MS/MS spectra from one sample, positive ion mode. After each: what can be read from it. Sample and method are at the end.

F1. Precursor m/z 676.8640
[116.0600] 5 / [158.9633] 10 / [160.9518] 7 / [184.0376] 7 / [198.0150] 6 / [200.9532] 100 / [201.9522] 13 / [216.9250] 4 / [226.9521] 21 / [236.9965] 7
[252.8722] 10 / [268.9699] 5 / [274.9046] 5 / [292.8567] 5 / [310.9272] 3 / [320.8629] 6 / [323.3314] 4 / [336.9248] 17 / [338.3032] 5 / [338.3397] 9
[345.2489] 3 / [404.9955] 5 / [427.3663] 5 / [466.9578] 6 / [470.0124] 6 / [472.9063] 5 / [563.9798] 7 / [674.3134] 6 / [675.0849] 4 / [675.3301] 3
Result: Likely inorganic or metal-containing ion. It comes off at 393 s.

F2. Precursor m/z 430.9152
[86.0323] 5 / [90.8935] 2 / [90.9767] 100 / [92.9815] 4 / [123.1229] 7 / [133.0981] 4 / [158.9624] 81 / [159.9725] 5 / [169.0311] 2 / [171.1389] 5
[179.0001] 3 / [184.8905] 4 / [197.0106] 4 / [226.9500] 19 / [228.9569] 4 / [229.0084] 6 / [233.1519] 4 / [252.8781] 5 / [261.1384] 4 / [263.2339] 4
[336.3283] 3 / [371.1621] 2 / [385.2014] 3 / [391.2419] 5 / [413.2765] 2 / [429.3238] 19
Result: Probably not a sample metabolite as such: salt cluster ion, C6H6O12Na7+. It comes off at 407 s.

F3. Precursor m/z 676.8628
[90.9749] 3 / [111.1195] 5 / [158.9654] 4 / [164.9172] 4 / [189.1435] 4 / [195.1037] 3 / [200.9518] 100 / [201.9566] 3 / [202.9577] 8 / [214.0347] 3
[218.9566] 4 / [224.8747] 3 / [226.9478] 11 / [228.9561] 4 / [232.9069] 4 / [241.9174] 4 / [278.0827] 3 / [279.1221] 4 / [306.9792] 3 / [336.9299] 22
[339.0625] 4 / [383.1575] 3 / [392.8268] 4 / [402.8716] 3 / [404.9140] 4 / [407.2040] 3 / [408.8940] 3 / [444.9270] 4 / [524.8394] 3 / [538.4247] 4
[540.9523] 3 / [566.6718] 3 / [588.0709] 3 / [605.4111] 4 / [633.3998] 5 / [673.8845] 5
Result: Likely inorganic or metal-containing ion. It comes off at 402 s.

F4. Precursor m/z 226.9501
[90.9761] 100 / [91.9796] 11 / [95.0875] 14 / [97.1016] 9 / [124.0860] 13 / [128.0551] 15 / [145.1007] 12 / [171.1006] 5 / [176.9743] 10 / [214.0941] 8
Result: Probably not a sample metabolite as such: salt cluster ion, C3H3O6Na4+. This scan alone may not settle the call. It comes off at 404 s.

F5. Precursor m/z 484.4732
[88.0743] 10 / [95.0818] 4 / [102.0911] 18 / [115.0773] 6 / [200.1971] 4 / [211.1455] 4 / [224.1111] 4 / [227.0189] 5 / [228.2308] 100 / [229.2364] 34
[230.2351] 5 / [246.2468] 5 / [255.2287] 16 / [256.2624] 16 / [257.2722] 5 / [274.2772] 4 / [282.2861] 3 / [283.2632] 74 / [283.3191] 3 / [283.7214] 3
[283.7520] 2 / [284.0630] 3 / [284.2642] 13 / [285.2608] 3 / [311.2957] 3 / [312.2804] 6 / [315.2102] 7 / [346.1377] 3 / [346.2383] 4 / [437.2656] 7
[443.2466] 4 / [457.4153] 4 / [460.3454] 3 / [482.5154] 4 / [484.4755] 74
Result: The ion is C30H62NO3+. This scan alone may not settle the call. It comes off at 397 s.
Peaks:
m/z 484.4755 precursor
m/z 283.2632 C18H35O2+
m/z 256.2624 C16H34NO+
m/z 228.2308 C14H30NO+
m/z 102.0911 C5H12NO+

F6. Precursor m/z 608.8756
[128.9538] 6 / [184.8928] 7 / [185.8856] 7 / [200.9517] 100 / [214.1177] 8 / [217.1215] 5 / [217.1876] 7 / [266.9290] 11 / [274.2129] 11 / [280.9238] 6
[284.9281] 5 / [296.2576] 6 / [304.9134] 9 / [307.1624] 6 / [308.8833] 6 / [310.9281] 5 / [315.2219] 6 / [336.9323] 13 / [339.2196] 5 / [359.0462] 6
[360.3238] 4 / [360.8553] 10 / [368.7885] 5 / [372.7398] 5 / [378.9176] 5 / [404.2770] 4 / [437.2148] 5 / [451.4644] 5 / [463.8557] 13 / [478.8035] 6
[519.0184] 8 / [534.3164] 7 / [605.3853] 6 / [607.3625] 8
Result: Likely inorganic or metal-containing ion. This scan alone may not settle the call. It comes off at 385 s.

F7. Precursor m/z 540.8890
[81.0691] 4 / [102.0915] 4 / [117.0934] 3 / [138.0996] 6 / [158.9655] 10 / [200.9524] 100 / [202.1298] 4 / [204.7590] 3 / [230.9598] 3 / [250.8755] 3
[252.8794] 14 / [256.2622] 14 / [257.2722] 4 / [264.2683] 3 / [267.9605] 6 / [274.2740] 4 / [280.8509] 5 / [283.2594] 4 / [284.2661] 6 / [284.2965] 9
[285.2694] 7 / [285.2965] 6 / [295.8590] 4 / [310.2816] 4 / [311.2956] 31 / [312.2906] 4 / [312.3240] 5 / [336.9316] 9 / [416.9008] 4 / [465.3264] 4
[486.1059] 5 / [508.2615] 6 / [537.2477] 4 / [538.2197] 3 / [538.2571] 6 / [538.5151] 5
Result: Likely inorganic or metal-containing ion. This scan alone may not settle the call. It comes off at 409 s.

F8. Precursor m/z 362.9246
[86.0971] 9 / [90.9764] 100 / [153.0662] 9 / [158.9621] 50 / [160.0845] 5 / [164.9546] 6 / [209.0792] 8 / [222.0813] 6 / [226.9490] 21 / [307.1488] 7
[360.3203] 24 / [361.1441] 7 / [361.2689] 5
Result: Likely inorganic or metal-containing ion. It comes off at 405 s.

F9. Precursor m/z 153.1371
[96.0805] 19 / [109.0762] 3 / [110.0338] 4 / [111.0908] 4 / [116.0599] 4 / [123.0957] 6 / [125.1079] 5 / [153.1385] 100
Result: Precursor loses C3H6 to 111.0908. Small ions: 111.0908 C6H11N2+, 109.0762 C6H9N2+, 96.0805 C6H10N+. It comes off at 405 s.

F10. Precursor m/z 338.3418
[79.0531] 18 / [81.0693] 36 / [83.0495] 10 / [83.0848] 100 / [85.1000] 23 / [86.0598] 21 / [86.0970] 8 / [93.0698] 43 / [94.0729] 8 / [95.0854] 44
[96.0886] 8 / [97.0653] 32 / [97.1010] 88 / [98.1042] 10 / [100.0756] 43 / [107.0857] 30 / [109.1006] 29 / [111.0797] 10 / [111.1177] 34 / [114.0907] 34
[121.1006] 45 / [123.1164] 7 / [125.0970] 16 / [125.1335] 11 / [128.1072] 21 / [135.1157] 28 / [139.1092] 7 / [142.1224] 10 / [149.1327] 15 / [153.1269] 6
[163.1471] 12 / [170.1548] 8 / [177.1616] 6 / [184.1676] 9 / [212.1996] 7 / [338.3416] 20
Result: Ion C22H44NO+, likely [M+H]+ of C22H43NO; structure open. Likely class: Fatty Acyls. It comes off at 389 s.
Peaks:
m/z 338.3416 precursor
m/z 212.1996 C13H26NO+ (C9H18 lost)
m/z 170.1548 C10H20NO+ (C12H24 lost)
m/z 153.1269 C10H17O+ (C12H27N lost)
m/z 149.1327 C11H17+ (C11H27NO lost)
m/z 142.1224 C8H16NO+ (C14H28 lost)
m/z 128.1072 C7H14NO+
m/z 125.0970 C8H13O+
m/z 123.1164 C9H15+
m/z 121.1006 C9H13+
m/z 114.0907 C6H12NO+
m/z 111.1177 C8H15+
m/z 111.0797 C7H11O+
m/z 109.1006 C8H13+
m/z 107.0857 C8H11+
m/z 100.0756 C5H10NO+
m/z 97.1010 C7H13+
m/z 97.0653 C6H9O+
m/z 95.0854 C7H11+
m/z 93.0698 C7H9+
m/z 86.0970 C5H12N+
m/z 86.0598 C4H8NO+
m/z 83.0848 C6H11+
m/z 83.0495 C5H7O+
m/z 81.0693 C6H9+

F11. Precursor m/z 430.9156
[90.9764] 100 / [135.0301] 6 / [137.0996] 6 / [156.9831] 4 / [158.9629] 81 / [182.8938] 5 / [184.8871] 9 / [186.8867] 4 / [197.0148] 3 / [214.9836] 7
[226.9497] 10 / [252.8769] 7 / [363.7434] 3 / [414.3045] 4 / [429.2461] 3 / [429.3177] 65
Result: Likely inorganic or metal-containing ion. It comes off at 401 s.

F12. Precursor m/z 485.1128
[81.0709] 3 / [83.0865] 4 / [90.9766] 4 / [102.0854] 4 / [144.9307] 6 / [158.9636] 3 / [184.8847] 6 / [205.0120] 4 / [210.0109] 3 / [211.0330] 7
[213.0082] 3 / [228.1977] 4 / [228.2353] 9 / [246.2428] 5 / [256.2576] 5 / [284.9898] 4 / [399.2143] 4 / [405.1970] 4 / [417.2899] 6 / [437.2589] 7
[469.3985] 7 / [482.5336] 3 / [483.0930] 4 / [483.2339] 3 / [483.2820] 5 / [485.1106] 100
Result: Tentative composition C23H21F3N2NaO3S+. This ion alone may not settle the call. It comes off at 408 s.

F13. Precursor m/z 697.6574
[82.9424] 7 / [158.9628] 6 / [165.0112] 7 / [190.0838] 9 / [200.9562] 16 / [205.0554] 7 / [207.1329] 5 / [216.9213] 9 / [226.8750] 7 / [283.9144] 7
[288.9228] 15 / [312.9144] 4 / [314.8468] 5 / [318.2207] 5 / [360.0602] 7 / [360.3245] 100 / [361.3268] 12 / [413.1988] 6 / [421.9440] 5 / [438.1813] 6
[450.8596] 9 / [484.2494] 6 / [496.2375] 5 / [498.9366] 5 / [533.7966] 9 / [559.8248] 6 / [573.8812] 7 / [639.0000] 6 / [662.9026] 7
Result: The ion is C44H86N2NaO2+. This scan alone may not settle the call. It comes off at 371 s.
Peaks:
m/z 190.0838 C9H13NNaO2+

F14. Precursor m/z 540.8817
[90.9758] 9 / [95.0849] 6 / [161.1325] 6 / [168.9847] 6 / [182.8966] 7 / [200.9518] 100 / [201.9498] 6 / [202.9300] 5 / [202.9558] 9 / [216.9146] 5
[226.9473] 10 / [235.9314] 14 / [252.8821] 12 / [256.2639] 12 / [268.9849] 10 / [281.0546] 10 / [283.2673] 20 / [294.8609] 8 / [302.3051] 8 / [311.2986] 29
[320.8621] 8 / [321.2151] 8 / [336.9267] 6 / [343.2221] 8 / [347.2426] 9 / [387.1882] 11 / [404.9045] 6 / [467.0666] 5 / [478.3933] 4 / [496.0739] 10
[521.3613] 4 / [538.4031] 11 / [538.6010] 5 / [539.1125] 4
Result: Small ions: 161.1325 C12H17+, 95.0849 C7H11+. It comes off at 400 s.

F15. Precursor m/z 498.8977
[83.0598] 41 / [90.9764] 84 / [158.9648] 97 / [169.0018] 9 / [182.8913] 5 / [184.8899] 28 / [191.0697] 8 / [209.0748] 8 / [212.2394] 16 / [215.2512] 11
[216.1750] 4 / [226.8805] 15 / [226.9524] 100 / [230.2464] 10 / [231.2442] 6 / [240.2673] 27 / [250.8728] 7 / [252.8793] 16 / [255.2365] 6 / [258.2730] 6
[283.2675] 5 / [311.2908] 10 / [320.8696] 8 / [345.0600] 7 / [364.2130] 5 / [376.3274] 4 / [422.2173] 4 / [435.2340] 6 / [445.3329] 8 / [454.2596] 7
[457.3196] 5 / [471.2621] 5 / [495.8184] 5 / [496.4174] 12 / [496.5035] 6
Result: Likely inorganic or metal-containing ion. This scan alone may not settle the call. It comes off at 409 s.

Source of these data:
Acquired on: maXis
Preparation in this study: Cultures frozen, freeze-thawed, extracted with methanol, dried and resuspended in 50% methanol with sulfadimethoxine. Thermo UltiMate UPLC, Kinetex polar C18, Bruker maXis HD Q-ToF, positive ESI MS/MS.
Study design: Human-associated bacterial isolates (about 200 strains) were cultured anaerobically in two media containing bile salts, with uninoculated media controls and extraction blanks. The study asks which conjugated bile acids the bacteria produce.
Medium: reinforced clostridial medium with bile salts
Time: 72 h anaerobic incubation
Extract: methanol
Run type: medium control
Method: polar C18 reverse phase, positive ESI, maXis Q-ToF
Strain: Enterococcus faecium 513
Data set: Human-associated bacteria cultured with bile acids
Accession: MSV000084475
